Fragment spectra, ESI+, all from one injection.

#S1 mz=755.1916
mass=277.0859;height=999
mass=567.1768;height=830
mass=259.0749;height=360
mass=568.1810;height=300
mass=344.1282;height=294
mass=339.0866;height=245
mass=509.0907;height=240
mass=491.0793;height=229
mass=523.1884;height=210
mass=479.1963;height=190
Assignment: Tentative formulas, best first: C35H35N2O17+ 0.10. RT = 1.9 min

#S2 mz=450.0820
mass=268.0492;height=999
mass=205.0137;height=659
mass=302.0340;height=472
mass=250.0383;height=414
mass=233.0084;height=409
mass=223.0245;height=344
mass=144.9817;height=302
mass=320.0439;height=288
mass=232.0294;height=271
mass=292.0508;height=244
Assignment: Tentative formulas, best first: C15H22N3O9P2+ 0.10. RT = 2.8 min

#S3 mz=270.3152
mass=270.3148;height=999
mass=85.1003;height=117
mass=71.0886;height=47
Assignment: Ion formula C18H40N+; adduct and structure open. Estimated probability 1.00. RT = 7.5 min.
Fragment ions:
- 270.3148 C18H40N+ (precursor)
- 85.1003 C6H13+

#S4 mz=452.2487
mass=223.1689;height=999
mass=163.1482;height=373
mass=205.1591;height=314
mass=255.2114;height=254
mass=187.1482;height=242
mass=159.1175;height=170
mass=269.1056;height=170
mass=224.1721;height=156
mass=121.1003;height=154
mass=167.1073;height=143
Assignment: By mass alone: 163.1482 C12H19+, 159.1175 C12H15+. RT = 4.8 min

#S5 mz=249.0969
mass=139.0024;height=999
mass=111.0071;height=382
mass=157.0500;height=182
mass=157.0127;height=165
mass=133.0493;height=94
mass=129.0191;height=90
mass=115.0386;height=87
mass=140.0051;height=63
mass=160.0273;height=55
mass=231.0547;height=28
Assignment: Ion C10H17O7+, likely [M+H]+ of C10H16O7; structure open. Much of the strong signal is not assigned to this ion. RT = 3.0 min

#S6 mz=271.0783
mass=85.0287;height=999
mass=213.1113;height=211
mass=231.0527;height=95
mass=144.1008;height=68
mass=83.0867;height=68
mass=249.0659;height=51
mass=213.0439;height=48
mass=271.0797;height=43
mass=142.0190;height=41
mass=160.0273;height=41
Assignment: Ion C10H16NaO7+, likely [M+Na]+ of C10H16O7; structure open. Class: Carboxylic acids and derivatives. Another ion of the same compound would help confirm this. Estimated probability 0.90. RT = 3.0 min.
Fragment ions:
- 271.0797 C10H16NaO7+ (precursor)
- 85.0287 C4H5O2+

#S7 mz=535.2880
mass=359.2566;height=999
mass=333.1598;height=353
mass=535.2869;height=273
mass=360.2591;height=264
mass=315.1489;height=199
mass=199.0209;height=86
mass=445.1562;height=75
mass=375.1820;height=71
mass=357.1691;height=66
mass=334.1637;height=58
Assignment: Ion C27H44NaO9+, likely [M+Na]+ of C27H44O9; structure open. A better scan would help confirm this. Estimated probability 0.86. RT = 4.8 min.
Ranked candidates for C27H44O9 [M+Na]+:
- Pregnanetriol 3a-O-b-glucuronide, CC(O)C1(O)CCC2C3CCC4CC(OC5OC(C(=O)O)C(O)C(O)C5O)CCC4(C)C3CCC21C: 0.07
- CC(O)C1CCC2C3CC(O)C4CC(OC5OC(C(=O)O)C(O)C(O)C5O)CCC4(C)C3CCC12C: 0.07
- CC(OC1OC(C(=O)O)C(O)C(O)C1O)C1CCC2C3CC(O)C4CC(O)CCC4(C)C3CCC12C: 0.04
- something else: 0.82
Fragment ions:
- 535.2869 C27H44NaO9+ (precursor)
- 359.2566 C21H36NaO3+
- 357.1691 C19H26NaO5+
- 199.0209 C6H8NaO6+

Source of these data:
Organism or sample type: Homo sapiens
Mass spectrometer: impact
Method: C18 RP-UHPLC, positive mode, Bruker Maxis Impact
Material: Urine
Clinical group: type 1 diabetes
Title: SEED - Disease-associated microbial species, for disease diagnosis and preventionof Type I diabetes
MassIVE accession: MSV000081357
